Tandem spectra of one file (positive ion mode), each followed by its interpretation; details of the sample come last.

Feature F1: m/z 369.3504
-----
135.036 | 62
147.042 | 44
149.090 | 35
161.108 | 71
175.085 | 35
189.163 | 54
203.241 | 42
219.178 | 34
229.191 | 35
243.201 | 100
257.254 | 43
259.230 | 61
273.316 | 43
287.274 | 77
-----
Ion formula C27H45+; adduct and structure open. This scan alone may not settle the call. Much of the strong signal is not assigned to this ion. Observed at 1660 s.

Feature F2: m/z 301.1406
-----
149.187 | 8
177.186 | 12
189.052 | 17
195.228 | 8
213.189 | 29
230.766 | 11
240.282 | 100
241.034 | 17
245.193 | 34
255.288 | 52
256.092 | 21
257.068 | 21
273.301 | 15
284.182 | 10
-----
Ion formula C16H22NaO4+; adduct and structure open. This ion alone may not settle the call. Much of the strong signal is not assigned to this ion. Observed at 1652 s.

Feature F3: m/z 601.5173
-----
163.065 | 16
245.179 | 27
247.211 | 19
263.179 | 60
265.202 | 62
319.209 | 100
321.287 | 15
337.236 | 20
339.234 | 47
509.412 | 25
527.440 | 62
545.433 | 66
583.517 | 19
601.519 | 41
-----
Tentative composition C39H69O4+. This scan alone may not settle the call. Much of the strong signal is not assigned to this ion. Observed at 1664 s.

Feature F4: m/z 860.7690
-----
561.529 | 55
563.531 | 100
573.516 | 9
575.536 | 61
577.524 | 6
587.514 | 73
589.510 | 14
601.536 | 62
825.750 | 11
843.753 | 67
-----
Ion formula C54H102NO6+; adduct and structure open. This scan alone may not settle the call. Observed at 1647 s.

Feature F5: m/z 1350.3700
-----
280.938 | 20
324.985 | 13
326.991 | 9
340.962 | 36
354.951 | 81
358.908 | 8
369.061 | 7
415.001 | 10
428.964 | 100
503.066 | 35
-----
Likely siloxane background ion. This scan alone may not settle the call. Confidence 0.93. Observed at 1584 s.

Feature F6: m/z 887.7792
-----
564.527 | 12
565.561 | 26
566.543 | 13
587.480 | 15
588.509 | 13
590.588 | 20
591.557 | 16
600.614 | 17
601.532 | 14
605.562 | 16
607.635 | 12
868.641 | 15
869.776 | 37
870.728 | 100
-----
Tentative composition C55H103N2O6+. This ion alone may not settle the call. Observed at 1633 s.

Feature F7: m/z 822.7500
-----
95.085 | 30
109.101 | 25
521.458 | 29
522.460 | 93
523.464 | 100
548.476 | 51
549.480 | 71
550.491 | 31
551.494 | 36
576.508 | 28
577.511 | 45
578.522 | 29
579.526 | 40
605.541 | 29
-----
Tentative composition C51H100NO6+. This scan alone may not settle the call. Observed at 1629 s.

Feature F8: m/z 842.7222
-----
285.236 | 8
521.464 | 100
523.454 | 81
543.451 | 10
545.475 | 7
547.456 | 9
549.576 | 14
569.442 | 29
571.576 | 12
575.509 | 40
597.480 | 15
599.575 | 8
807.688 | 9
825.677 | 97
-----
Fragments: 807.688 C53H91O5+, 599.575 C41H75O2+. Tentative composition C53H96NO6+. Observed at 1597 s.

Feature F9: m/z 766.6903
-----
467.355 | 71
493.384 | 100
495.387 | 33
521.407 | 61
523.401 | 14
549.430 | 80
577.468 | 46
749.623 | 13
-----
Tentative composition C47H92NO6+. This scan alone may not settle the call. Much of the strong signal is not assigned to this ion. Observed at 1594 s.

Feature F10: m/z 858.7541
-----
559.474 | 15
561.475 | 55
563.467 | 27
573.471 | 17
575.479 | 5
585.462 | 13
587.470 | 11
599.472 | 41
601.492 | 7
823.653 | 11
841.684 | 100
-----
Tentative composition C54H100NO6+. Much of the strong signal is not assigned to this ion. Observed at 1622 s.

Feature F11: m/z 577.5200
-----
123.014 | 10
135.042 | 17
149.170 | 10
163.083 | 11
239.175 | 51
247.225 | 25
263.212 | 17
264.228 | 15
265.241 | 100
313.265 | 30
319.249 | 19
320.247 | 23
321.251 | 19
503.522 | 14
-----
Ion formula C37H69O4+; adduct and structure open. This scan alone may not settle the call. Much of the strong signal is not assigned to this ion. Observed at 1662 s.

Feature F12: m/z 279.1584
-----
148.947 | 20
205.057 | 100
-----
Tentative composition C16H23O4+. Much of the strong signal is not assigned to this ion. Observed at 1633 s.

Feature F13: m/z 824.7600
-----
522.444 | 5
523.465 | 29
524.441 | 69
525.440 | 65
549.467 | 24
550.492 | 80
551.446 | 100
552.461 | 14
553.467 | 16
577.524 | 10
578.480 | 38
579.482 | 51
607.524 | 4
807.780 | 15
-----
Tentative composition C51H100NO6+. What was isolated is the M+2 isotope of that ion. Observed at 1660 s.

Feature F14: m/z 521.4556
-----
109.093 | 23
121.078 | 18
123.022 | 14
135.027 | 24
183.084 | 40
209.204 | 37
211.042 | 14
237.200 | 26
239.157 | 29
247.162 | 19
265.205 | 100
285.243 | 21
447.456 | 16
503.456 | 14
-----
Losses from the precursor: C2H2O3 to 447.456. Ion formula C33H61O4+; adduct and structure open. This scan alone may not settle the call. Much of the strong signal is not assigned to this ion. Observed at 1631 s.

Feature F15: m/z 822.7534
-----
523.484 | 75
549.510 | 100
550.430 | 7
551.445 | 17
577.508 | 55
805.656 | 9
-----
Tentative composition C51H100NO6+. This scan alone may not settle the call. Confidence 0.78. Observed at 1656 s.

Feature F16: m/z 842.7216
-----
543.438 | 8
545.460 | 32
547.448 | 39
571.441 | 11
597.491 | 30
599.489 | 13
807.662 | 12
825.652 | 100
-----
Ion formula C53H96NO6+; adduct and structure open. Much of the strong signal is not assigned to this ion. Observed at 1576 s.

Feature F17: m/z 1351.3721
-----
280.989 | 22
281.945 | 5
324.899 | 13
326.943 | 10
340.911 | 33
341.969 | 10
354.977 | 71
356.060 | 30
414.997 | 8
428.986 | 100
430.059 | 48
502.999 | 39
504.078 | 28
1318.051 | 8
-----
Likely siloxane background ion. This scan alone may not settle the call. Confidence 0.93. Observed at 1582 s.

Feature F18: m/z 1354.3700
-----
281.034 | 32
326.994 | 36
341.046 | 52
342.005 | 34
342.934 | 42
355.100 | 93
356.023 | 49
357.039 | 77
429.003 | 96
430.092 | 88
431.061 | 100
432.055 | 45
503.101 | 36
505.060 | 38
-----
Likely siloxane background ion. This scan alone may not settle the call. Confidence 0.93. Observed at 1584 s.

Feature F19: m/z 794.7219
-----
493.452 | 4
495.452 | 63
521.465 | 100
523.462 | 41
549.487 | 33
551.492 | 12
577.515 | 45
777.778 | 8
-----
Ion formula C49H96NO6+; adduct and structure open. Observed at 1635 s.

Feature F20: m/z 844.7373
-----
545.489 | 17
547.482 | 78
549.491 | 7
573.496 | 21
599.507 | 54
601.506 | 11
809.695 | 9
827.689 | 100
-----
Ion formula C53H98NO6+; adduct and structure open. Observed at 1603 s.

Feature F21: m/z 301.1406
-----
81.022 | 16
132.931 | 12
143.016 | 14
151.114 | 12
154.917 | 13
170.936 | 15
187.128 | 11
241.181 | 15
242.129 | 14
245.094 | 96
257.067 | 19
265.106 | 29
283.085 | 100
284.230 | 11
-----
Ion formula C16H22NaO4+; adduct and structure open. This ion alone may not settle the call. Much of the strong signal is not assigned to this ion. Observed at 1612 s.

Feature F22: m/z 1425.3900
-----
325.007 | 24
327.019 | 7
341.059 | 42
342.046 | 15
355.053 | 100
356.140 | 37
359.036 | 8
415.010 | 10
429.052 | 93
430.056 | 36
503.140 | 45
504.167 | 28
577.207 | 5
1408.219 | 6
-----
Likely siloxane background ion. This scan alone may not settle the call. Confidence 0.93. Observed at 1601 s.

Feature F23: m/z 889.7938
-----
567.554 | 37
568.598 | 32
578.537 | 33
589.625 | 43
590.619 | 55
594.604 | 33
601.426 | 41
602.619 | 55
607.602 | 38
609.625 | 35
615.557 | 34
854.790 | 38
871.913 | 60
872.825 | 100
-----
Ion formula C55H105N2O6+; adduct and structure open. This ion alone may not settle the call. Observed at 1664 s.

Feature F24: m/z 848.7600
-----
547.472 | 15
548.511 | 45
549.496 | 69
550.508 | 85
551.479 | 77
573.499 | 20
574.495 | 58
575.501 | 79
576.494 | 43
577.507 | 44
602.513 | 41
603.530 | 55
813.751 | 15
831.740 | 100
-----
Tentative composition C53H100NO6+. What was isolated is the M+2 isotope of that ion. Observed at 1630 s.

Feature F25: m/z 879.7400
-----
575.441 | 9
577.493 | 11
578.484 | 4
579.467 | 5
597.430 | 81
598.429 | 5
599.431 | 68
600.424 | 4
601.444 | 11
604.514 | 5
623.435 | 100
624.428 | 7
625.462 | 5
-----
Ion formula C55H100NaO6+; adduct and structure open. This scan alone may not settle the call. Observed at 1666 s.

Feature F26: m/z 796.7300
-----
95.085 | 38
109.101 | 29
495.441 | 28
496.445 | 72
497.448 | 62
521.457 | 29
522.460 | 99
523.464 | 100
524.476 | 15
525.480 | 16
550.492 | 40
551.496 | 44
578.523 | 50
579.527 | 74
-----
By mass alone: 109.101 C8H13+, 95.085 C7H11+. Observed at 1628 s.

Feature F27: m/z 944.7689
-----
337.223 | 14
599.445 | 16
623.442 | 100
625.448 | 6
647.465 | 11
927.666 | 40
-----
Tentative composition C61H102NO6+. This scan alone may not settle the call. Much of the strong signal is not assigned to this ion. Observed at 1589 s.

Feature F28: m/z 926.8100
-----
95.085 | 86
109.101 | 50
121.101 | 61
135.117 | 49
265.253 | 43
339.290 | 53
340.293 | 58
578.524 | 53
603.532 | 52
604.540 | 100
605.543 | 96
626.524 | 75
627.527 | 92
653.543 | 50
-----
Ion formula C59H106NO6+; adduct and structure open. What was isolated is the M+2 isotope of that ion. Observed at 1651 s.

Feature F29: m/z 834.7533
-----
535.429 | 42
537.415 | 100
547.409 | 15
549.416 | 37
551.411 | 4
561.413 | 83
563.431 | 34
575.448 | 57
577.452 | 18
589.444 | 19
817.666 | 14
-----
Tentative composition C52H100NO6+. Observed at 1650 s.

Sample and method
Sample origin: Homo sapiens
Mass spectrometer: LTQ Velos ETD
Study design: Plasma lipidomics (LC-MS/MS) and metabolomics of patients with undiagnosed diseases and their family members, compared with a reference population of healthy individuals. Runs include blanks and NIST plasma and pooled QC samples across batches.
Method: LC-MS/MS lipidomics, positive mode
Material: blood plasma
Clinical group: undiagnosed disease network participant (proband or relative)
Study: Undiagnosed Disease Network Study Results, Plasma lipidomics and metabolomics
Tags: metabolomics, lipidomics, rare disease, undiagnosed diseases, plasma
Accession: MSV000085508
